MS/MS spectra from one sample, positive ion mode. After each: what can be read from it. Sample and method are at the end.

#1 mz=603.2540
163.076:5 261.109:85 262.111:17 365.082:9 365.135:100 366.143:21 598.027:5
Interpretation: Formula candidates: C30H39N2O11+ (73% of fragment height). Eluted at 351 s.

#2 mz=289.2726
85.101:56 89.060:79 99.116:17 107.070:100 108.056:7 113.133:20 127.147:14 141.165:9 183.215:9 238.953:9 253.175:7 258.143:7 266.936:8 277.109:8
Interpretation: Likely formula C17H36O3 ([M+H]+, ion C17H37O3+). A better scan would help confirm this. Eluted at 405 s.
Peak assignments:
  113.133: C8H17+ loss of C9H20O3
  107.070: C4H11O3+ loss of C13H26
  99.116: C7H15+ loss of C10H22O3
  85.101: C6H13+

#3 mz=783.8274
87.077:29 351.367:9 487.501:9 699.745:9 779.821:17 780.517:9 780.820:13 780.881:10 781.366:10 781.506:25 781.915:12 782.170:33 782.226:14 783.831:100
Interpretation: No annotation. Eluted at 577 s.

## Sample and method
Organism or sample type: Homo sapiens
Mass spectrometer: maXis
Study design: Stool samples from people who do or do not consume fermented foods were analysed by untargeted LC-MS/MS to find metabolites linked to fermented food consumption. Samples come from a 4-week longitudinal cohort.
This injection: material: feces
Project: Danone fermentation study
